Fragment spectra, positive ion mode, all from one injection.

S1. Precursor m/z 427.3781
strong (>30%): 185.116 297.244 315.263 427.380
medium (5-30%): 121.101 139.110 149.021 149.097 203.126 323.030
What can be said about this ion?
Ion C26H51O4+, likely [M+H]+ of C26H50O4; structure open. Likely class: Fatty Acyls. A better scan would help confirm this. (p = 0.92). It comes off at 5.5 min.
Chance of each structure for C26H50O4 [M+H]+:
- 0.06 bis (2ethylhexyl) sebacate, CCCCC(CC)COC(=O)CCCCCCCCC(=O)OCC(CC)CCCC
- 0.05 Dioctyl sebacate, CCCCCCCCOC(=O)CCCCCCCCC(=O)OCCCCCCCC
- 0.89 something else
Peaks:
- 427.380: C26H51O4+ precursor
- 297.244: C18H33O3+ (C8H18O lost)
- 185.116: C10H17O3+
- 149.097: C10H13O+
- 121.101: C9H13+

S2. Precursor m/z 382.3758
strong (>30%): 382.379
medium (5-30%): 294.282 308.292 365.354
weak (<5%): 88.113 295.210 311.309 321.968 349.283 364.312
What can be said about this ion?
Best ion formula, uncertain: C23H48N3O+. A better scan would help confirm this. It comes off at 4.9 min.

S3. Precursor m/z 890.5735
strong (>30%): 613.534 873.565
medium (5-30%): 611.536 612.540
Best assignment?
Best ion formula, uncertain: C46H85NO13P+. This ion alone may not settle the call. (p = 0.80). It comes off at 5.5 min.

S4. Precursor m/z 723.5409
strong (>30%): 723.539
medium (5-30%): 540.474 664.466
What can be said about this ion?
Tentatively the lipid SM 34:2;O2 (C39H77N2O6P, [M+Na]+). (p = 0.55). It comes off at 5.3 min.
Peaks:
- 723.539: C39H77N2NaO6P+ precursor
- 664.466: C36H68NNaO6P+ (C3H9N lost)

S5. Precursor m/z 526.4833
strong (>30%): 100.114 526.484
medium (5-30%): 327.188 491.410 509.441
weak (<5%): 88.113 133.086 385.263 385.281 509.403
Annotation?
Best ion formula, uncertain: C32H64NO4+. A better scan would help confirm this. It comes off at 5.5 min.

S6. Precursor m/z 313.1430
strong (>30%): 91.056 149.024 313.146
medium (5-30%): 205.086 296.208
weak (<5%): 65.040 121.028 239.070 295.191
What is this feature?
[M+H]+ of C19H20O4; probably Benzyl butyl phthalate, CCCCOC(=O)c1ccccc1C(=O)OCc1ccccc1 or a near isomer. Likely class: Benzene and substituted derivatives. A better scan would help confirm this. (p = 0.74). It comes off at 4.8 min.
Chance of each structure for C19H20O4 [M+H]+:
- 0.74 Benzyl butyl phthalate, CCCCOC(=O)c1ccccc1C(=O)OCc1ccccc1
- 0.26 something else
Peaks:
- 313.146: C19H21O4+ precursor
- 239.070: C15H11O3+ (C4H10O lost)
- 205.086: C12H13O3+ (C7H8O lost)
- 149.024: C8H5O3+ (C11H16O lost)

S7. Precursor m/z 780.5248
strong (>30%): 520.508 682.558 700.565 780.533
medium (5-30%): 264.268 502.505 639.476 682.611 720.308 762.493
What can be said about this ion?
[M+H]+ of C40H77NO11S; a weak lead is CCCCCCCCCCCCCC=CC(O)C(COC1OC(CO)C(O)C(O)C1OS(=O)(=O)O)NC(=O)CCCCCCCCCCCCCCC or something close to it. Likely class: Sphingolipids. (p = 0.52). It comes off at 4.9 min.
Peaks:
- 780.533: C40H78NO11S+ precursor
- 682.558: C40H76NO7+ (H2O4S lost)
- 520.508: C34H66NO2+
- 264.268: C18H34N+

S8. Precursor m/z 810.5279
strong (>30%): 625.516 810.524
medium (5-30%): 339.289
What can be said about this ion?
Ion formula C44H77NO10P+; adduct and structure open. It comes off at 5.3 min.

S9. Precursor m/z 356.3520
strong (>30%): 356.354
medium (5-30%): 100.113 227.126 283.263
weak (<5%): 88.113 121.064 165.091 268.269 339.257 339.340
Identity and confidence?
Ion formula C22H46NO2+; adduct and structure open. A better scan would help confirm this. (p = 0.93). It comes off at 5.1 min.
Peaks:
- 356.354: C22H46NO2+ precursor
- 283.263: C18H35O2+ (C4H11N lost)

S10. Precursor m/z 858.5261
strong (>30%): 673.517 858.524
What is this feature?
Best ion formula, uncertain: C48H77NO10P+. It comes off at 4.9 min.

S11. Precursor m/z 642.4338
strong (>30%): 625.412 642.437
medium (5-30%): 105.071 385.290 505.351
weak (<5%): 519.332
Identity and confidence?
Best ion formula, uncertain: C38H60NO7+. (p = 0.51). It comes off at 4.9 min.
Chance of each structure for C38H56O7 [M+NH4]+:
- 0.10 CCCCCCCCCCCCCCCC(=O)OCC(O)C1OC(c2ccc(C)cc2)OC2COC(c3ccc(C)cc3)OC21 (in silico)
- 0.90 something else
Peaks:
- 642.437: C38H60NO7+ precursor
- 625.412: C38H57O7+ (NH3 lost)
- 505.351: C30H49O6+ (C8H11NO lost)
- 105.071: C8H9+

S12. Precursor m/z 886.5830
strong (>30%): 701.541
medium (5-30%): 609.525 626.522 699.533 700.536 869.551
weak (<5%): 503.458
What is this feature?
Best ion formula, uncertain: C45H86NNaO12P+. This ion alone may not settle the call. (p = 0.56). It comes off at 5.1 min.
Peaks:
- 869.551: C45H83NaO12P+ (NH3 lost)
- 626.522: C35H74NNaO4P+

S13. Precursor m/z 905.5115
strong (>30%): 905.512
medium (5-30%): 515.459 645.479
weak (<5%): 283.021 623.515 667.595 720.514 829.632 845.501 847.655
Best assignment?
Likely the lipid PI 38:6 (C47H79O13P, [M+Na]+). (p = 0.76). It comes off at 5.0 min.

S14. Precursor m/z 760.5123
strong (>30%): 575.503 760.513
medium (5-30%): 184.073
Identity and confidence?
Best ion formula, uncertain: C40H75NO10P+. Likely class: Glycerophospholipids. (p = 0.87). It comes off at 5.1 min.
Peaks:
- 760.513: C40H75NO10P+ precursor
- 575.503: C37H67O4+ (C3H8NO6P lost)
- 184.073: C5H15NO4P+

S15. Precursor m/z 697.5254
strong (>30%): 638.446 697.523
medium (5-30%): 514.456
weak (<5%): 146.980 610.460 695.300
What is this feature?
Ion formula C37H75N2NaO6P+; adduct and structure open. It comes off at 5.2 min.

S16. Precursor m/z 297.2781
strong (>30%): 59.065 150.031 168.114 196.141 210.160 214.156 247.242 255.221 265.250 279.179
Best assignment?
Formula: undetermined. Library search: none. It comes off at 4.8 min.

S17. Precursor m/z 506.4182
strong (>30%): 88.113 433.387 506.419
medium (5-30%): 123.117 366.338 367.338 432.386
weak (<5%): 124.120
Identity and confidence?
Fragments with one fitting formula: 123.117 C9H15+, 88.113 C5H14N+. Formula: undetermined. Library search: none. It comes off at 4.7 min.

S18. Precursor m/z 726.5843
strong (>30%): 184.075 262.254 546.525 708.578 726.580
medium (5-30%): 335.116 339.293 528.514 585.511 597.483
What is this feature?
Precursor loses H2O to 708.578, C6H12O6 to 546.525. Formula: undetermined. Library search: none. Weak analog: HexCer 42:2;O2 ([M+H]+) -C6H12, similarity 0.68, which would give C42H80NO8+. It comes off at 5.0 min.

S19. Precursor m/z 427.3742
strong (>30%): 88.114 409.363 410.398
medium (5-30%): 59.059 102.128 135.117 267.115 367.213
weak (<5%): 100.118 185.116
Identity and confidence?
Fragments with one fitting formula: 135.117 C10H15+, 102.128 C6H16N+. Formula: undetermined. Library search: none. It comes off at 4.9 min.

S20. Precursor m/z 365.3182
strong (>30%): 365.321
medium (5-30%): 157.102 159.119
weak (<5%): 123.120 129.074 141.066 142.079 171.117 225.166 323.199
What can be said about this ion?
Best ion formula, uncertain: C27H41+. A better scan would help confirm this. (p = 0.89). It comes off at 5.2 min.
Peaks:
- 365.321: C27H41+ precursor
- 225.166: C17H21+ (C10H20 lost)
- 171.117: C13H15+ (C14H26 lost)
- 157.102: C12H13+
- 142.079: C11H10+•

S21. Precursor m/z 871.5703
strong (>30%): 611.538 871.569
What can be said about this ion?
Ion C47H84O12P+, likely [M+H]+ of C47H83O12P; structure open. Likely class: Glycerophospholipids. (p = 0.82). It comes off at 5.6 min.
Peaks:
- 871.569: C47H84O12P+ precursor
- 611.538: C41H71O3+

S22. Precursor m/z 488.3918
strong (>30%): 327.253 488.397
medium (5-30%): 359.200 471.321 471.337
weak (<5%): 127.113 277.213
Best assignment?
Best ion formula, uncertain: C27H54NO6+. It comes off at 5.2 min.
Peaks:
- 488.397: C27H54NO6+ precursor
- 327.253: C19H35O4+ (C8H19NO2 lost)
- 127.113: C8H15O+

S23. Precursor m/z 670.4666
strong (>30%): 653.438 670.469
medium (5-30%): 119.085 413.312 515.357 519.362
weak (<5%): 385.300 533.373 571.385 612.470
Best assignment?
Ion C40H64NO7+, likely [M+NH4]+ of C40H60O7; structure open. (p = 0.77). It comes off at 5.3 min.
Chance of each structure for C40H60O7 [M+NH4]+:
- 0.30 CCCCCCCCCCCCCCCCCC(=O)OCC(O)C1OC(c2ccc(C)cc2)OC2COC(c3ccc(C)cc3)OC21
- 0.03 CCCCCCCCCCCCCCCCCC(=O)OCC(O)C1OC(c2ccc(C)c(C)c2)OC2COC(c3ccccc3)OC21 (in silico)
- 0.03 CCCCCCCCCCCCCCCC(=O)OCC(O)C1OC(c2ccc(CC)cc2)OC2COC(c3ccc(CC)cc3)OC21 (in silico)
- 0.64 something else
Peaks:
- 670.469: C40H64NO7+ precursor
- 653.438: C40H61O7+ (NH3 lost)
- 119.085: C9H11+

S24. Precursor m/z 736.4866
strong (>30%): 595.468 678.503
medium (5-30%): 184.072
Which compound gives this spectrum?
Best ion formula, uncertain: C41H71NO8P+. It comes off at 5.4 min.

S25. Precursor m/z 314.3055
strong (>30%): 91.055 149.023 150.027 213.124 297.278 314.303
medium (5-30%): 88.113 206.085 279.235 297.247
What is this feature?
Ion formula C19H40NO2+; adduct and structure open. It comes off at 4.8 min.

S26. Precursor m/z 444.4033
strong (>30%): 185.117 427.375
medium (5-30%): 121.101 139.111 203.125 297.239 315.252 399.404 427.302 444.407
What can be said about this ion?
Ion formula C26H54NO4+; adduct and structure open. A better scan would help confirm this. It comes off at 5.5 min.

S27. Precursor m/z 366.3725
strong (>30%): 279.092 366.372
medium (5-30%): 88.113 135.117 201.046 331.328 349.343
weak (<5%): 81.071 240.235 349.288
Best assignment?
Fragments with one fitting formula: 135.117 C10H15+, 88.113 C5H14N+, 81.071 C6H9+. Formula: undetermined. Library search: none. It comes off at 5.4 min.

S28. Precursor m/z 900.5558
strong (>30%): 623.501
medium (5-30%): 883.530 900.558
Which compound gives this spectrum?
Ion C47H83NO13P+, likely [M+NH4]+ of C47H79O13P; structure open. Likely class: Glycerophospholipids. (p = 0.90). It comes off at 5.0 min.
Peaks:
- 900.558: C47H83NO13P+ precursor
- 883.530: C47H80O13P+ (NH3 lost)

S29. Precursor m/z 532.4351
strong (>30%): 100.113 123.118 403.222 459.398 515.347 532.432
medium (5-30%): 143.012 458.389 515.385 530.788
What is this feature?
Fragments with one fitting formula: 123.118 C9H15+, 100.113 C6H14N+. Formula: undetermined. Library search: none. It comes off at 5.1 min.

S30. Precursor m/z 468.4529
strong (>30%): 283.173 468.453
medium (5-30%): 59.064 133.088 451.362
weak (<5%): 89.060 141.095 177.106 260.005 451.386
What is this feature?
Fragments with one fitting formula: 89.060 C4H9O2+. Formula: undetermined. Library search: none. It comes off at 5.2 min.

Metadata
Organism: Mus musculus
Run details: material: sciatic nerve; health: control; genotype: db/m; enos background: +/+
Project: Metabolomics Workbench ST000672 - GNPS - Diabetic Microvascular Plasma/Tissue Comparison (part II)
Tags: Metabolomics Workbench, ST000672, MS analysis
